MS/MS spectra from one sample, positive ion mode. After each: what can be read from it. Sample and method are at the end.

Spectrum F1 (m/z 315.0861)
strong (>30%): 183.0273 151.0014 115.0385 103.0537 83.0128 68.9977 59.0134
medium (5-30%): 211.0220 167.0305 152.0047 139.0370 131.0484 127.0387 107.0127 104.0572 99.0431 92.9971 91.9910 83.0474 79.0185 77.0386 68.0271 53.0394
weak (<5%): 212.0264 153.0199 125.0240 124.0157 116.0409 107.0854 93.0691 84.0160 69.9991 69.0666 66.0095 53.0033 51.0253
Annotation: C17H15O6+; most likely C17H14O6 as [M+H]+. No structure assigned. This scan alone may not settle the call. Observed at 15.4 min.
Annotated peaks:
  53.0033: C3HO+
  53.0394: C4H5+
  59.0134: C2H3O2+
  68.9977: C3HO2+
  77.0386: C6H5+
  79.0185: C5H3O+
  83.0128: C4H3O2+
  83.0474: C5H7O+
  99.0431: C5H7O2+
  103.0537: C8H7+
  115.0385: C5H7O3+
  127.0387: C6H7O3+
  131.0484: C9H7O+
  139.0370: C7H7O3+
  183.0273: C8H7O5+
  211.0220: C9H7O6+
Structure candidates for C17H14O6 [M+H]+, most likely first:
  Methylpedicinin, COC1=C(OC)C(=O)C(C(=O)C=Cc2ccccc2)=C(O)C1=O 17%
  6,7-dimethoxy-2-phenyl-2,3-dihydrochromene-4,5,8-trione, COC1=C(OC)C(=O)C2=C(OC(c3ccccc3)CC2=O)C1=O 10%
  other 73%

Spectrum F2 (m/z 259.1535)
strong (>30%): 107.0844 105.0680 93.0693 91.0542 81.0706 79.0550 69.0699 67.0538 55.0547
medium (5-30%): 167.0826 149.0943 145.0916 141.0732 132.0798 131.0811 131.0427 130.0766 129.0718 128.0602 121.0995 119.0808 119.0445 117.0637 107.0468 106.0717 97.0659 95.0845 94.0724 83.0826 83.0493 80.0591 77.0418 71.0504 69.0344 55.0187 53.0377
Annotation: Best ion formula, uncertain: C13H23O5+. This scan alone may not settle the call. Observed at 15.4 min.
Annotated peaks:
  53.0377: C4H5+
  55.0187: C3H3O+
  55.0547: C4H7+
  67.0538: C5H7+
  69.0344: C4H5O+
  69.0699: C5H9+
  79.0550: C6H7+
  81.0706: C6H9+
  83.0493: C5H7O+
  91.0542: C7H7+
  93.0693: C7H9+
  95.0845: C7H11+
  105.0680: C8H9+
  107.0844: C8H11+
  149.0943: C10H13O+

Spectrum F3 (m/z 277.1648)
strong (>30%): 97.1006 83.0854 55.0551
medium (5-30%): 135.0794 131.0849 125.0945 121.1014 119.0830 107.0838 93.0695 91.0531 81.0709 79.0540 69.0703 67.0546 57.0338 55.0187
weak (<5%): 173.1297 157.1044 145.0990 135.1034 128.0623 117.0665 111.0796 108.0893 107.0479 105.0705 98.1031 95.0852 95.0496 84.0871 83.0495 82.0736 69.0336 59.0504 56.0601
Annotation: Neutral losses: C6H12O6 to 97.1006. Small ions: 97.1006 C7H13+, 93.0695 C7H9+, 83.0854 C6H11+, 81.0709 C6H9+, 79.0540 C6H7+, 69.0703 C5H9+, 67.0546 C5H7+, 57.0338 C3H5O+, 55.0551 C4H7+, 55.0187 C3H3O+. Formula candidates: C14H21N4O2+, score 0.35; C13H25O6+, score 0.28. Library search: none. Observed at 15.2 min.

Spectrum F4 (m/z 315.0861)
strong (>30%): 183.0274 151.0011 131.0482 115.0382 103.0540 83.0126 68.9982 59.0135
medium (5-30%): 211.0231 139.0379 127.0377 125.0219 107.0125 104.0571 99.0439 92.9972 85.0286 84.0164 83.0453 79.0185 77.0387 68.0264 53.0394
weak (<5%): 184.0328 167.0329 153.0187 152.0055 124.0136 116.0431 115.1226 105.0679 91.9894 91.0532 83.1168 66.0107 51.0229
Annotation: Best ion formula, uncertain: C17H15O6+. This scan alone may not settle the call. Observed at 15.3 min.
Annotated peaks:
  53.0394: C4H5+
  59.0135: C2H3O2+
  68.9982: C3HO2+
  77.0387: C6H5+
  79.0185: C5H3O+
  83.0126: C4H3O2+
  85.0286: C4H5O2+
  99.0439: C5H7O2+
  103.0540: C8H7+
  105.0679: C8H9+
  115.0382: C5H7O3+
  125.0219: C6H5O3+
  127.0377: C6H7O3+
  131.0482: C9H7O+
  139.0379: C7H7O3+
  167.0329: C8H7O4+
  183.0274: C8H7O5+
  211.0231: C9H7O6+
Structure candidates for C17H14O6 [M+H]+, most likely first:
  Methylpedicinin, COC1=C(OC)C(=O)C(C(=O)C=Cc2ccccc2)=C(O)C1=O 13%
  6,7-dimethoxy-2-phenyl-2,3-dihydrochromene-4,5,8-trione, COC1=C(OC)C(=O)C2=C(OC(c3ccccc3)CC2=O)C1=O 8%
  other 79%

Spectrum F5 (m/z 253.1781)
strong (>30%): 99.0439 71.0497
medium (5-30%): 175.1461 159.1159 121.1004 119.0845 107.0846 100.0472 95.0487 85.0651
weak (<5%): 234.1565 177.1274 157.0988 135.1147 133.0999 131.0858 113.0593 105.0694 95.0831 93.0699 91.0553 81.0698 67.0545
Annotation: C15H25O3+; most likely C15H24O3 as [M+H]+. No structure assigned. Observed at 15.3 min.
Annotated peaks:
  71.0497: C4H7O+
  81.0698: C6H9+
  85.0651: C5H9O+
  93.0699: C7H9+
  95.0487: C6H7O+
  99.0439: C5H7O2+
  107.0846: C8H11+
  119.0845: C9H11+
  159.1159: C12H15+ loss of C3H10O3
  175.1461: C13H19+ loss of C2H6O3
  177.1274: C12H17O+ loss of C3H8O2
Structure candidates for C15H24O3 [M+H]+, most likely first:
  CC(=O)CCC(=O)C=CC(CCC(C)=O)C(C)C (in silico) 11%
  7-methylidene-10-oxo-4-propan-2-ylundec-5-enoic acid, C=C(C=CC(CCC(=O)O)C(C)C)CCC(C)=O 7%
  other 82%

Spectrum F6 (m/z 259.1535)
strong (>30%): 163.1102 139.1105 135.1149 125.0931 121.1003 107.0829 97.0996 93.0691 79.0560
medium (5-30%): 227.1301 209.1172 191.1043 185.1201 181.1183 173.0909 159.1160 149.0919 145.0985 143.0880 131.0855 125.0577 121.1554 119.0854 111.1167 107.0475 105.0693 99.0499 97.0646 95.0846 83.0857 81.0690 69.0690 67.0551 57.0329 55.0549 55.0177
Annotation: Best ion formula, uncertain: C13H23O5+. Observed at 15.3 min.
Annotated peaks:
  55.0177: C3H3O+
  55.0549: C4H7+
  57.0329: C3H5O+
  67.0551: C5H7+
  69.0690: C5H9+
  81.0690: C6H9+
  83.0857: C6H11+
  93.0691: C7H9+
  95.0846: C7H11+
  97.0646: C6H9O+
  97.0996: C7H13+
  105.0693: C8H9+
  107.0475: C7H7O+
  111.1167: C8H15+
  119.0854: C9H11+
  125.0577: C7H9O2+
  135.1149: C10H15+
  139.1105: C9H15O+
  159.1160: C12H15+
  163.1102: C11H15O+ loss of C2H8O4
  191.1043: C12H15O2+ loss of CH8O3
  209.1172: C12H17O3+ loss of CH6O2

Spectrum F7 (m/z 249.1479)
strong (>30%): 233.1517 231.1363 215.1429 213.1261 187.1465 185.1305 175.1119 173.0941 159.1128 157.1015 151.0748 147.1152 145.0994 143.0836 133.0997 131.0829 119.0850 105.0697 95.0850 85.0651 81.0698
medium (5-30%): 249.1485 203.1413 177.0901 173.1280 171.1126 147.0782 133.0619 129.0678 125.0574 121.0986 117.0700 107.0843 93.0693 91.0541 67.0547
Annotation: C15H21O3+; most likely C15H20O3 as [M+H]+. No structure assigned. Observed at 15.4 min.
Annotated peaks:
  67.0547: C5H7+
  81.0698: C6H9+
  85.0651: C5H9O+
  91.0541: C7H7+
  93.0693: C7H9+
  95.0850: C7H11+
  105.0697: C8H9+
  107.0843: C8H11+
  117.0700: C9H9+
  119.0850: C9H11+
  143.0836: C11H11+
  147.0782: C10H11O+
  147.1152: C11H15+
  151.0748: C9H11O2+ loss of C6H10O
  157.1015: C12H13+ loss of C3H8O3
  173.0941: C12H13O+ loss of C3H8O2
  175.1119: C12H15O+ loss of C3H6O2
  177.0901: C11H13O2+ loss of C4H8O
  185.1305: C14H17+ loss of CH2O2 + H2O
  187.1465: C14H19+ loss of CH2O3
  203.1413: C14H19O+ loss of CH2O2
  213.1261: C15H17O+ loss of 2 H2O
  231.1363: C15H19O2+ loss of H2O
  249.1485: precursor

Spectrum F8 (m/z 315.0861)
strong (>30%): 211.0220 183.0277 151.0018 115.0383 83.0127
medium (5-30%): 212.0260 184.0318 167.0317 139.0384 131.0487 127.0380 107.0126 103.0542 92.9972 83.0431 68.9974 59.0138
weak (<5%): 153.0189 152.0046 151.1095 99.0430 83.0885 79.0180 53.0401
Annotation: C17H15O6+; most likely C17H14O6 as [M+H]+. No structure assigned. This scan alone may not settle the call. Observed at 15.4 min.
Annotated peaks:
  59.0138: C2H3O2+
  68.9974: C3HO2+
  83.0127: C4H3O2+
  103.0542: C8H7+
  115.0383: C5H7O3+
  127.0380: C6H7O3+
  131.0487: C9H7O+
  139.0384: C7H7O3+
  167.0317: C8H7O4+
  183.0277: C8H7O5+
  211.0220: C9H7O6+
Structure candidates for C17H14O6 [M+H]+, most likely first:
  Methylpedicinin, COC1=C(OC)C(=O)C(C(=O)C=Cc2ccccc2)=C(O)C1=O 17%
  6,7-dimethoxy-2-phenyl-2,3-dihydrochromene-4,5,8-trione, COC1=C(OC)C(=O)C2=C(OC(c3ccccc3)CC2=O)C1=O 10%
  other 73%

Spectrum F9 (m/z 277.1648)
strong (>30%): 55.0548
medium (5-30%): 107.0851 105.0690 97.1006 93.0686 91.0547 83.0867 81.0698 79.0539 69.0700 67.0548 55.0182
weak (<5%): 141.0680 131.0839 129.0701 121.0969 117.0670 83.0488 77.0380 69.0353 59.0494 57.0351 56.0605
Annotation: Small ions: 107.0851 C8H11+, 97.1006 C7H13+, 91.0547 C7H7+, 83.0867 C6H11+, 81.0698 C6H9+, 79.0539 C6H7+, 69.0700 C5H9+, 67.0548 C5H7+, 55.0548 C4H7+, 55.0182 C3H3O+. Formula candidates: C13H25O6+, score 0.26; C14H21N4O2+, score 0.26. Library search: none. Observed at 15.2 min.

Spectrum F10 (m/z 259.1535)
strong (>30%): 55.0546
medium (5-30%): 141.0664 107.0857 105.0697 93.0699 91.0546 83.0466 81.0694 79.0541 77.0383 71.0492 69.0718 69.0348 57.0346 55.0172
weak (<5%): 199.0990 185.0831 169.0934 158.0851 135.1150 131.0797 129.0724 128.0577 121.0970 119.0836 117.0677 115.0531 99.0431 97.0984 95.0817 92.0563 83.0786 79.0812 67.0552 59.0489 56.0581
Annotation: Best ion formula, uncertain: C13H23O5+. This scan alone may not settle the call. Observed at 15.2 min.
Annotated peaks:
  55.0172: C3H3O+
  55.0546: C4H7+
  57.0346: C3H5O+
  67.0552: C5H7+
  71.0492: C4H7O+
  77.0383: C6H5+
  79.0541: C6H7+
  81.0694: C6H9+
  91.0546: C7H7+
  93.0699: C7H9+
  105.0697: C8H9+
  107.0857: C8H11+
  119.0836: C9H11+

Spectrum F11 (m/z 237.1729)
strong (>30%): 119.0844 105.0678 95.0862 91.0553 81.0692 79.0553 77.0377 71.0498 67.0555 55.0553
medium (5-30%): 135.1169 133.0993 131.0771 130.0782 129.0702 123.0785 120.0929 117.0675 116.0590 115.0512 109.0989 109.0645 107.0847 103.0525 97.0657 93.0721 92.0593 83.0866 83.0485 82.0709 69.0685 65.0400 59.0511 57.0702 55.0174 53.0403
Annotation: Small ions: 57.0702 C4H9+. Formula: undetermined. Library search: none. Observed at 15.1 min.

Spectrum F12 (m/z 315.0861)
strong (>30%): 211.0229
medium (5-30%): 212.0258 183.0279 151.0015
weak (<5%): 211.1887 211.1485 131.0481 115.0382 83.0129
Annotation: C17H15O6+; most likely C17H14O6 as [M+H]+. No structure assigned. Observed at 15.4 min.
Annotated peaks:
  183.0279: C8H7O5+
  211.0229: C9H7O6+
Structure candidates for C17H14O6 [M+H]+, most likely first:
  Methylpedicinin, COC1=C(OC)C(=O)C(C(=O)C=Cc2ccccc2)=C(O)C1=O 11%
  6,7-dimethoxy-2-phenyl-2,3-dihydrochromene-4,5,8-trione, COC1=C(OC)C(=O)C2=C(OC(c3ccccc3)CC2=O)C1=O 11%
  other 78%

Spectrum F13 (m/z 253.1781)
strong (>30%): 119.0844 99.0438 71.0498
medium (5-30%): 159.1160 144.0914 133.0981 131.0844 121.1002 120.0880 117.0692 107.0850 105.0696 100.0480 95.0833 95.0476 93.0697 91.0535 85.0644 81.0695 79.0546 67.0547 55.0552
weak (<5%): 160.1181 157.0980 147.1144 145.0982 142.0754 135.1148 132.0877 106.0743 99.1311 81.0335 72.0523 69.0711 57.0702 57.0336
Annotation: C15H25O3+; most likely C15H24O3 as [M+H]+. No structure assigned. Observed at 15.3 min.
Annotated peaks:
  55.0552: C4H7+
  57.0702: C4H9+
  67.0547: C5H7+
  71.0498: C4H7O+
  79.0546: C6H7+
  81.0695: C6H9+
  85.0644: C5H9O+
  91.0535: C7H7+
  93.0697: C7H9+
  95.0476: C6H7O+
  99.0438: C5H7O2+
  105.0696: C8H9+
  107.0850: C8H11+
  117.0692: C9H9+
  119.0844: C9H11+
  135.1148: C10H15+
  159.1160: C12H15+ loss of C3H10O3

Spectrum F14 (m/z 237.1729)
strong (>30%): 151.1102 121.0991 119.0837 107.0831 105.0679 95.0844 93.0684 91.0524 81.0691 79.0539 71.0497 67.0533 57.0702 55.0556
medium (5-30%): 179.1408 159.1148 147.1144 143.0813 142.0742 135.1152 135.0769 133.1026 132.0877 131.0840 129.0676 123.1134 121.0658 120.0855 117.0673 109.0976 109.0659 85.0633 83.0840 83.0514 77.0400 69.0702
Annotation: Small ions: 57.0702 C4H9+. Formula: undetermined. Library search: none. Observed at 15.1 min.

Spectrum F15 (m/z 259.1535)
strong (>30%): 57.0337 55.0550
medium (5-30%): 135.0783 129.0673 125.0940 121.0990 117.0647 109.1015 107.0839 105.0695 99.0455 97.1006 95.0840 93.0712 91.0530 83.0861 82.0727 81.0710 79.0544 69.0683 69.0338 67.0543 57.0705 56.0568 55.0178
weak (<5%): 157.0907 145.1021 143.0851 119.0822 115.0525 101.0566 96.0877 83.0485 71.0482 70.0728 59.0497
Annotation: Best ion formula, uncertain: C13H23O5+. This scan alone may not settle the call. Observed at 15.2 min.
Annotated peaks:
  55.0178: C3H3O+
  55.0550: C4H7+
  57.0337: C3H5O+
  57.0705: C4H9+
  59.0497: C3H7O+
  67.0543: C5H7+
  69.0338: C4H5O+
  69.0683: C5H9+
  71.0482: C4H7O+
  79.0544: C6H7+
  81.0710: C6H9+
  83.0485: C5H7O+
  83.0861: C6H11+
  91.0530: C7H7+
  95.0840: C7H11+
  97.1006: C7H13+
  105.0695: C8H9+
  107.0839: C8H11+
  109.1015: C8H13+
  115.0525: C9H7+
  125.0940: C8H13O+
  135.0783: C9H11O+

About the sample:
Sample origin: Sarcandra hainanensis
Acquired on: 6520B Q-TOF LC/MS
Study design: UPLC-MS/MS profiling of a Sarcandra hainanensis plant extract to discover lindenane sesquiterpenoids. Runs differ only by the precursor m/z range acquired; there is no comparison between experimental groups.
Material: plant extract
Study: UPLC-MS/MS data of Sarcandra hainanensis extract
Repository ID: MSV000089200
